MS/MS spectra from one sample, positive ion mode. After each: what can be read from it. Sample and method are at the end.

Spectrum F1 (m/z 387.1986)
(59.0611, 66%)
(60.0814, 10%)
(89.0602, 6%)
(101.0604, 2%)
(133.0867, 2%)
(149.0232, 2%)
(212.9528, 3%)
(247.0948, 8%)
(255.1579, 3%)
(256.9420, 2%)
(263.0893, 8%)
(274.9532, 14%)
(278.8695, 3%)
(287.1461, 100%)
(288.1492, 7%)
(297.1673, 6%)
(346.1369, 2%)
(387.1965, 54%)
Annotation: By mass alone: 89.0602 C4H9O2+, 60.0814 C3H10N+. No formula scored well. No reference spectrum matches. Elutes at 4.6 min.

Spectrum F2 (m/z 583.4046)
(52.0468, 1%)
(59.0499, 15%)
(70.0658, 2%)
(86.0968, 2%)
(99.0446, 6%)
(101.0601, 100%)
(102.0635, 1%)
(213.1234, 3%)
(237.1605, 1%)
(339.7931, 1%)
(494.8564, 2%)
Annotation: By mass alone: 101.0601 C5H9O2+, 99.0446 C5H7O2+. No formula scored well. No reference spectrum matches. Elutes at 7.5 min.

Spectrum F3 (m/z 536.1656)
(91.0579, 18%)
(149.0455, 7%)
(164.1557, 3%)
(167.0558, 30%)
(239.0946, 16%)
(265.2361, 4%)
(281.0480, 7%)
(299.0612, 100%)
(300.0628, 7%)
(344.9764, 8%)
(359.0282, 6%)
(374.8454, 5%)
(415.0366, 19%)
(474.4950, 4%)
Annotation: Likely siloxane background ion. Elutes at 6.4 min.

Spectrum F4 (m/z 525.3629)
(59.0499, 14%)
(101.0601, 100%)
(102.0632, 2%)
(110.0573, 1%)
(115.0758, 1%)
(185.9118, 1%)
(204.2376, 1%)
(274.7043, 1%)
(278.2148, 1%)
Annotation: Best ion formula, uncertain: C26H53O10+. Elutes at 11.6 min.

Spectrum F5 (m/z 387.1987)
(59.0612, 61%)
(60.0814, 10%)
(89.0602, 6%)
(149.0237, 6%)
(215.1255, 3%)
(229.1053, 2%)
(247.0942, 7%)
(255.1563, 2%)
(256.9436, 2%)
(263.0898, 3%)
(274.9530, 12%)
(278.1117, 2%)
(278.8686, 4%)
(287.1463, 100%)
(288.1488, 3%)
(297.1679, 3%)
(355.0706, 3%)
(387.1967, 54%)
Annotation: By mass alone: 89.0602 C4H9O2+, 60.0814 C3H10N+. No formula scored well. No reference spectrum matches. Elutes at 4.0 min.

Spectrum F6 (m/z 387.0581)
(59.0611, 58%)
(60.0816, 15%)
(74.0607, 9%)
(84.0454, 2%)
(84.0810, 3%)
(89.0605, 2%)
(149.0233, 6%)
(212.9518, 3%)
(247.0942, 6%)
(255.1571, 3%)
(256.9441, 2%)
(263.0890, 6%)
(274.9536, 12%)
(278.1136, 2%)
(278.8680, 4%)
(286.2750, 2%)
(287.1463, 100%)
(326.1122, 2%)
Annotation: By mass alone: 149.0233 C8H5O3+, 74.0607 C3H8NO+. No formula scored well. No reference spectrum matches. Elutes at 4.3 min.

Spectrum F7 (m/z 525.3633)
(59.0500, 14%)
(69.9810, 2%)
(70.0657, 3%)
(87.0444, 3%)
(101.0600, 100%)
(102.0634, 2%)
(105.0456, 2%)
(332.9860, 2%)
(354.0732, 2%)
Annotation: Best ion formula, uncertain: C26H53O10+. Elutes at 3.0 min.

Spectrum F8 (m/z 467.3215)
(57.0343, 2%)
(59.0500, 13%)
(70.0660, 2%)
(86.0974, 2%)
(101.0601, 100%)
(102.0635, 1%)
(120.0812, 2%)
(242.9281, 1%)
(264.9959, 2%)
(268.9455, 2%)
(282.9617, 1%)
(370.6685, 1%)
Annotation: Best ion formula, uncertain: C23H47O9+. Elutes at 2.9 min.
Structure candidates for C23H46O9 [M+H]+, most likely first: CC(=O)OC(C)COC(C)COC(C)COC(C)COC(C)COC(C)COC(C)CO (in silico), p=11%; other, p=89%

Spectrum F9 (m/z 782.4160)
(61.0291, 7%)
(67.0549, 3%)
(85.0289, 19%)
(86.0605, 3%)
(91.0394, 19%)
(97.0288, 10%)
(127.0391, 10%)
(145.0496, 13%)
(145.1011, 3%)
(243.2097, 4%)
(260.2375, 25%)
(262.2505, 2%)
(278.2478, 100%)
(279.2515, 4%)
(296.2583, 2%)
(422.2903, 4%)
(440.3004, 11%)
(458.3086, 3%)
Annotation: By mass alone: 127.0391 C6H7O3+, 97.0288 C5H5O2+, 91.0394 C3H7O3+, 85.0289 C4H5O2+, 61.0291 C2H5O2+. No formula scored well. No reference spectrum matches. Elutes at 6.5 min.

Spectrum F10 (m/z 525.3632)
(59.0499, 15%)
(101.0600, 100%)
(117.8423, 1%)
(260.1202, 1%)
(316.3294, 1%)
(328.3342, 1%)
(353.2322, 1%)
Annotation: Best ion formula, uncertain: C26H53O10+. Elutes at 5.2 min.
Structure candidates for C26H52O10 [M+H]+, most likely first: CC(=O)OCCCOCCCOCCCOCCCOCCCOCCCOCCCOCCCO, p=20%; other, p=80%

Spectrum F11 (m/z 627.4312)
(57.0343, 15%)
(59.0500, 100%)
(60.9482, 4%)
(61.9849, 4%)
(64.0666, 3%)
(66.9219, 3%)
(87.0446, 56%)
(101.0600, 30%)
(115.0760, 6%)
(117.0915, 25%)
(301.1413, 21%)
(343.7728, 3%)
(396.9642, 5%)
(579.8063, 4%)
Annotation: By mass alone: 117.0915 C6H13O2+, 115.0760 C6H11O2+, 101.0600 C5H9O2+, 87.0446 C4H7O2+. No formula scored well. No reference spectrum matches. Elutes at 10.6 min.

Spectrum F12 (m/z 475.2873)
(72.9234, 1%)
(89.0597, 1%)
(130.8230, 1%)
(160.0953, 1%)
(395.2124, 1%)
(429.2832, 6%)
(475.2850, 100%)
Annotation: Neutral losses: CH2O2 to 429.2832. By mass alone: 89.0597 C4H9O2+. Formula candidates: C28H43O4S+ 0.63. The first would be C28H42O4S as [M+H]+. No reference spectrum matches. Elutes at 9.5 min.

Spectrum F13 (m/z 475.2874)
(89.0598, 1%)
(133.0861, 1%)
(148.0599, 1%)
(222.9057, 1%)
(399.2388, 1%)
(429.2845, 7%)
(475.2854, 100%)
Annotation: Neutral losses: CH2O2 to 429.2845. By mass alone: 133.0861 C6H13O3+, 89.0598 C4H9O2+. Formula candidates: C22H44NaO9+ 0.61. The first would be C22H44O9 as [M+Na]+. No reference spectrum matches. Elutes at 6.2 min.

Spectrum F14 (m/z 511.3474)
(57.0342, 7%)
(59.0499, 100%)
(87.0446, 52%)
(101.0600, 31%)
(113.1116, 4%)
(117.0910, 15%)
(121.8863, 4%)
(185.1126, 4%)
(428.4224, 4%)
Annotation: C25H51O10+; most likely C25H50O10 as [M+H]+. No structure assigned. Elutes at 6.1 min.

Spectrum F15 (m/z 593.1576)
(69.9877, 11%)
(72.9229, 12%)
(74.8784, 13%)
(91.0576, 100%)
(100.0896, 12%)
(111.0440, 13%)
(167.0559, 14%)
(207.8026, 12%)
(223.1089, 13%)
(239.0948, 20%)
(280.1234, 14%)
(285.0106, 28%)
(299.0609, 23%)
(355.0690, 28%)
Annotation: Likely siloxane background ion. Elutes at 5.5 min.

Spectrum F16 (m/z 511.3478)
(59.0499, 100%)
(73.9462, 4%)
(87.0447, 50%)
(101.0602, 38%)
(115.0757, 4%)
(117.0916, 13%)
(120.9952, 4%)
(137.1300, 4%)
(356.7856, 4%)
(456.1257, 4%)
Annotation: C25H51O10+; most likely C25H50O10 as [M+H]+. No structure assigned. Elutes at 6.8 min.

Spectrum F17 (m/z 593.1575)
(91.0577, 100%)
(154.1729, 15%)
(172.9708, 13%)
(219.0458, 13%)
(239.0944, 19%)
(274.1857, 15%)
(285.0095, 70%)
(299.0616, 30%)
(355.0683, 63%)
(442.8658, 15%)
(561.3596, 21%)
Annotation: Likely siloxane background ion. Elutes at 6.4 min.

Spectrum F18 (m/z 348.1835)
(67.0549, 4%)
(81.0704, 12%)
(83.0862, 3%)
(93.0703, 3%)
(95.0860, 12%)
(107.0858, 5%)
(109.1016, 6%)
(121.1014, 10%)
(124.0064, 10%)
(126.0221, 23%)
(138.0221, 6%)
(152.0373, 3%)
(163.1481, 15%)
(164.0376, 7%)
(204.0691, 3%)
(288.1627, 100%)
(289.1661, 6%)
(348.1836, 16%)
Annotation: Neutral losses: C2H4O2 to 288.1627. By mass alone: 121.1014 C9H13+, 109.1016 C8H13+, 95.0860 C7H11+, 81.0704 C6H9+. No formula scored well. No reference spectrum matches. Elutes at 2.9 min.

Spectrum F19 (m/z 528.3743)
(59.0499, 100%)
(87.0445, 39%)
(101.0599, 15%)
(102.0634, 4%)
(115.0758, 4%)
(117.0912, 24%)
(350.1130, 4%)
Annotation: C25H54NO10+; most likely C25H50O10 as [M+NH4]+. No structure assigned. Class: Organooxygen compounds. Elutes at 6.8 min.

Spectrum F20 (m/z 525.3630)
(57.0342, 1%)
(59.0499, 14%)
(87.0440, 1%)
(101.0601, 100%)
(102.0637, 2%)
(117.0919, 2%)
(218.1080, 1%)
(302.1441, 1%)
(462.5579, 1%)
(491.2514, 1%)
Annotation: Best ion formula, uncertain: C26H53O10+. Elutes at 9.9 min.

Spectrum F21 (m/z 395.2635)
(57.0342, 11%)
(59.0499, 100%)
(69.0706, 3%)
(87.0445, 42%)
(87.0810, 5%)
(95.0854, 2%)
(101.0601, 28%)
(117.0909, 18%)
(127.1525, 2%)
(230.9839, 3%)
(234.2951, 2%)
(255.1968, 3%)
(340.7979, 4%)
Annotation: Best ion formula, uncertain: C19H39O8+. Elutes at 6.1 min.

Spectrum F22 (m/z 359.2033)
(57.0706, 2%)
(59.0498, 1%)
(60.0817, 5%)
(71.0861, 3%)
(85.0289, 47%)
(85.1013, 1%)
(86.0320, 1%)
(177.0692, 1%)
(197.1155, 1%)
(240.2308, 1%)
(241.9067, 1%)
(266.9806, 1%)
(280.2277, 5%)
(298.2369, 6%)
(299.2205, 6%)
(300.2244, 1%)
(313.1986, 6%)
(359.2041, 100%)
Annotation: Neutral losses: CH2O2 to 313.1986. By mass alone: 85.0289 C4H5O2+, 71.0861 C5H11+. No formula scored well. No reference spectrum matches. Elutes at 8.1 min.

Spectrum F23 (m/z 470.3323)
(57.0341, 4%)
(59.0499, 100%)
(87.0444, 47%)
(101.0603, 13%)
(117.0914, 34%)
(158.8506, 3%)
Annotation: Best ion formula, uncertain: C22H48NO9+. Elutes at 4.8 min.

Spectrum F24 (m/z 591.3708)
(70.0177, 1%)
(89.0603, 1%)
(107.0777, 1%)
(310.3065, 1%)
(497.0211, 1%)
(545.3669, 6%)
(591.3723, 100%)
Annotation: Neutral losses: CH2O2 to 545.3669. By mass alone: 89.0603 C4H9O2+. Formula candidates: C34H55O6S+ 0.24. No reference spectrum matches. Elutes at 7.5 min.

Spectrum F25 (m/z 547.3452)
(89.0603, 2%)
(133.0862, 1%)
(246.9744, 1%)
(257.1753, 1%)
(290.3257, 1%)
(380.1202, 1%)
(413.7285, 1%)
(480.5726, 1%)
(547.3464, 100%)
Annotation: Best ion formula, uncertain: C26H52NaO10+. This ion alone may not settle the call. Elutes at 4.7 min.

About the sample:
Organism or sample type: Bathymodiolus gladius
MS platform: Q Exactive
Preparation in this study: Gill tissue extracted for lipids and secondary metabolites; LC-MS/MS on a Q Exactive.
Material: gill tissue
Dataset: Bathymodiolus comp
Tags: metabolomics
